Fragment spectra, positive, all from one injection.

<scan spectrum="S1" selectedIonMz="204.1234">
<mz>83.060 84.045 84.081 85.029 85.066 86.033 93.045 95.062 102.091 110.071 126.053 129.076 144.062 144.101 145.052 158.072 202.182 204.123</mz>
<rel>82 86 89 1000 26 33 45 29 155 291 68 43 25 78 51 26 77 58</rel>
<label>"" "C4H6NO+" "C5H10N+" "C4H5O2+" "" "" "" "" "C5H12NO+" "" "" "" "" "" "" "" "" "C9H18NO4+ precursor"</label>
</scan>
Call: Ion formula C9H18NO4+; adduct and structure open. This scan alone may not settle the call. RT = 0.4 min

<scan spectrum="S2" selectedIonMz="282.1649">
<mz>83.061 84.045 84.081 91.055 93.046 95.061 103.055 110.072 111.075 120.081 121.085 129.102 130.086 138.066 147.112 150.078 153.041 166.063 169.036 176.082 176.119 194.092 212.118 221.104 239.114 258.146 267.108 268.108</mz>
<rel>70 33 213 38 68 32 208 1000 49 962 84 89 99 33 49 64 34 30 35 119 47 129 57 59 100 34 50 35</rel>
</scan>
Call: By mass alone: 120.081 C8H10N+, 103.055 C8H7+, 93.046 C5H5N2+, 84.081 C5H10N+, 83.061 C4H7N2+. No confident formula. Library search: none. RT = 0.4 min

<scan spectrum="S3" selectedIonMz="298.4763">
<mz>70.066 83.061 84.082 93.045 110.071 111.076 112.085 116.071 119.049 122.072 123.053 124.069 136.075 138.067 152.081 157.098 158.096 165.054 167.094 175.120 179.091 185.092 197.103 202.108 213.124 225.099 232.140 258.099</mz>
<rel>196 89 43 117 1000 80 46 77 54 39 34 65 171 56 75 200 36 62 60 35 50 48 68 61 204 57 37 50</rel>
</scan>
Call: By mass alone: 93.045 C5H5N2+, 83.061 C4H7N2+. No confident formula. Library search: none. RT = 0.6 min

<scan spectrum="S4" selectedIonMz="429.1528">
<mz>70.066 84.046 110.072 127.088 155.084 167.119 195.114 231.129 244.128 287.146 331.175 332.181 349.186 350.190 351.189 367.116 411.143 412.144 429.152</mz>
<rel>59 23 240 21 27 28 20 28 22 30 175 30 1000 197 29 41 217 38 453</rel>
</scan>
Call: Losses from the precursor: H2O to 411.143, HPO3 to 349.186, H3PO4 to 331.175. No confident formula. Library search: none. RT = 2.6 min

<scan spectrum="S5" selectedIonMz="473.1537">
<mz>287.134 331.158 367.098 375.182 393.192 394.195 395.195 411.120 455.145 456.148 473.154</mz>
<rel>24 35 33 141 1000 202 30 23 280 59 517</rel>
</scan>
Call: Losses from the precursor: H2O to 455.145. Tentative formulas, best first: C19H29N4O6S2+ (73% of fragment height). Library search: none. RT = 2.8 min

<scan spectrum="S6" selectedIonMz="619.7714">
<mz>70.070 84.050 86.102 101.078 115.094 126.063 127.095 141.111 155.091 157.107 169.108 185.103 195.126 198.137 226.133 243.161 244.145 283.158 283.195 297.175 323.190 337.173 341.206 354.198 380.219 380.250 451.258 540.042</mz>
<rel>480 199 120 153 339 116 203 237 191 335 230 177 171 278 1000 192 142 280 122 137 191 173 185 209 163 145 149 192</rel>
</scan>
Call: By mass alone: 169.108 C7H13N4O+. No confident formula. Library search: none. RT = 3.0 min

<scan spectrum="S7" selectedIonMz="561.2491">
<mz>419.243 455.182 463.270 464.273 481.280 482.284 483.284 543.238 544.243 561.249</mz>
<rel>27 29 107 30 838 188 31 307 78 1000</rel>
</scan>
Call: Losses from the precursor: H2O to 543.238. No confident formula. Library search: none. RT = 3.0 min

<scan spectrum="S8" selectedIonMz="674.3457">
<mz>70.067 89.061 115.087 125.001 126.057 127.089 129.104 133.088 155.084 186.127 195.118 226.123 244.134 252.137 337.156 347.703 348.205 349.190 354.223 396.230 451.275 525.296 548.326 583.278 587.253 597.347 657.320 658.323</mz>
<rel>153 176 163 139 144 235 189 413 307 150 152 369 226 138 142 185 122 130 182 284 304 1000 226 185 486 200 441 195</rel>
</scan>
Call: Losses from the precursor: NH3 to 657.320. By mass alone: 115.087 C5H11N2O+. No confident formula. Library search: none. RT = 3.1 min

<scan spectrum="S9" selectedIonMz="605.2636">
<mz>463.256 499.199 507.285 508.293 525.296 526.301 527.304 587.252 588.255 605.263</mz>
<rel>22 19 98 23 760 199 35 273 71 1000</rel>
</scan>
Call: Losses from the precursor: H2O to 587.252, HPO3 to 525.296, H3PO4 to 507.285. No confident formula. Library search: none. RT = 3.2 min

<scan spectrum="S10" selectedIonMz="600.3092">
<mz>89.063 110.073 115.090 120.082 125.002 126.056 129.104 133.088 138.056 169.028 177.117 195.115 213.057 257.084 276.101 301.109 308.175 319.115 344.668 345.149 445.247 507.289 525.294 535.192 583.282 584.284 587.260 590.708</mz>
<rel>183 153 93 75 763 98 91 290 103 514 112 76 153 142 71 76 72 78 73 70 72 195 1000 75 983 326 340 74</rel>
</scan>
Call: Losses from the precursor: NH3 to 583.282. No confident formula. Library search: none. RT = 3.2 min

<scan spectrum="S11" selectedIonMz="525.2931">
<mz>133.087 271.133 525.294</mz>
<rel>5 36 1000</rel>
<label>"C6H13O3+" "C17H19O3+" "C25H41N4O8+ precursor"</label>
</scan>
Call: Tentative composition C25H41N4O8+. This ion alone may not settle the call. RT = 3.4 min

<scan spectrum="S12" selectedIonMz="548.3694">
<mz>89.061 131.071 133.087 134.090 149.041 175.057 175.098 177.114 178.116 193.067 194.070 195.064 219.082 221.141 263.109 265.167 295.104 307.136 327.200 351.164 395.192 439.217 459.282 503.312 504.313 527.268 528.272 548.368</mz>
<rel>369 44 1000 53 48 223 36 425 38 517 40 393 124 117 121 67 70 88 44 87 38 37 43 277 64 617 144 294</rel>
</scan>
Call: Losses from the precursor: C2H7N to 503.312. By mass alone: 89.061 C4H9O2+. No confident formula. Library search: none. RT = 3.4 min

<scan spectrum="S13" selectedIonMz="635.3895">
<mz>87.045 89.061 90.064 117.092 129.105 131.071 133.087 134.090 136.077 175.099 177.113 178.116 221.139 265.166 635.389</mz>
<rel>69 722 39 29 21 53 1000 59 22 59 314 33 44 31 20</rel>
<label>"C4H7O2+" "C4H9O2+" "" "" "" "C6H11O3+" "C6H13O3+" "" "" "" "C8H17O4+" "" "C10H21O5+" "" "C28H59O15+ precursor"</label>
</scan>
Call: Tentative composition C28H59O15+. This ion alone may not settle the call. RT = 3.7 min

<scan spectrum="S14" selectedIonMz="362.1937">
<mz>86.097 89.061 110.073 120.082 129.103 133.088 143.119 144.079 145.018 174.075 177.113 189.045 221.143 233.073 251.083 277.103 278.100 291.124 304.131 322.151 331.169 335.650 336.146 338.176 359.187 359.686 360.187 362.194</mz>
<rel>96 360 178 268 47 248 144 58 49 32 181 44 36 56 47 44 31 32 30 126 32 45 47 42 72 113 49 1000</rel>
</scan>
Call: By mass alone: 129.103 C6H13N2O+, 86.097 C5H12N+. No confident formula. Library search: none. RT = 3.8 min

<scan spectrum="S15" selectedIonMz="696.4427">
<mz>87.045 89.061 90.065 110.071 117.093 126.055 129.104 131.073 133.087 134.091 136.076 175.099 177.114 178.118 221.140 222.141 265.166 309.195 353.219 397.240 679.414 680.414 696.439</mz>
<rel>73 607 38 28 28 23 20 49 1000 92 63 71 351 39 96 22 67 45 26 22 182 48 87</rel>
<label>"C4H7O2+" "C4H9O2+" "" "" "" "" "" "" "C6H13O3+" "" "" "" "" "" "C10H21O5+" "" "C12H25O6+" "" "" "" "C30H63O16+ (NH3 lost)" "" "C30H66NO16+ precursor"</label>
</scan>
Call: [M+NH4]+ of C30H62O16, probably HO-PEG15-OH, OCCOCCOCCOCCOCCOCCOCCOCCOCCOCCOCCOCCOCCOCCOCCO. Likely class: Organooxygen compounds. RT = 3.8 min.
Candidates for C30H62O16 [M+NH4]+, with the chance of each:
  HO-PEG15-OH, OCCOCCOCCOCCOCCOCCOCCOCCOCCOCCOCCOCCOCCOCCOCCO (74%)
  other (26%)

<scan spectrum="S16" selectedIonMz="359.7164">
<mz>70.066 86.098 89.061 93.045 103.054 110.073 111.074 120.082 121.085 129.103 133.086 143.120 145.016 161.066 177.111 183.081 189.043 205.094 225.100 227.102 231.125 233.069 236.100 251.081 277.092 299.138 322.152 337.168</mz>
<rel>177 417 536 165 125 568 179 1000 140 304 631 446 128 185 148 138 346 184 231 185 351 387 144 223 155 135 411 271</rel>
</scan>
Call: By mass alone: 133.086 C6H13O3+, 129.103 C6H13N2O+, 120.082 C8H10N+, 103.054 C8H7+, 93.045 C5H5N2+, 70.066 C4H8N+. No confident formula. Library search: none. RT = 3.8 min

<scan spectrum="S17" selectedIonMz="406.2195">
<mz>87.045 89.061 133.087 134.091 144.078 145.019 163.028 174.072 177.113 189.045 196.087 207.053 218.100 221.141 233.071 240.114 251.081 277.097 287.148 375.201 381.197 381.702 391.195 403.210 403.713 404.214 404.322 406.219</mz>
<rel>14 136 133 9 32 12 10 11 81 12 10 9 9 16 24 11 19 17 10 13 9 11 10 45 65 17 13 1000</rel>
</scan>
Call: By mass alone: 133.087 C6H13O3+, 89.061 C4H9O2+, 87.045 C4H7O2+. No confident formula. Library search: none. RT = 3.9 min

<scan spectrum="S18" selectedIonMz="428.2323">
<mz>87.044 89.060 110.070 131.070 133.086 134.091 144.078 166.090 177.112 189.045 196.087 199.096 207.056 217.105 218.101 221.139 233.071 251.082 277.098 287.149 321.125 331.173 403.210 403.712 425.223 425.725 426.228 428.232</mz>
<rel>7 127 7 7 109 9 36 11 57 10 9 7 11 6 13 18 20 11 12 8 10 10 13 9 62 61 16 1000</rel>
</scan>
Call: By mass alone: 133.086 C6H13O3+, 89.060 C4H9O2+, 87.044 C4H7O2+. No confident formula. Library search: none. RT = 3.9 min

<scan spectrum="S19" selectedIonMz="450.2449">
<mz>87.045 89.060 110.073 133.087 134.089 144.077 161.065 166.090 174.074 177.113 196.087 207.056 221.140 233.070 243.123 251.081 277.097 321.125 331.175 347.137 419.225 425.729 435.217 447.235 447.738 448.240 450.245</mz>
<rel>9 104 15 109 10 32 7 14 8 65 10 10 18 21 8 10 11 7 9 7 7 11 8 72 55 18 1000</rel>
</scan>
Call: By mass alone: 133.087 C6H13O3+, 89.060 C4H9O2+, 87.045 C4H7O2+. No confident formula. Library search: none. RT = 4.0 min

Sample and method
Sample origin: Homo sapiens
MS platform: maXis
Sample metadata: time: time point 9; extract: methanol; treatment: after tooth brushing; material: saliva
Data set: SEED - Saliva Metabolomics
Keywords: SEED, Saliva
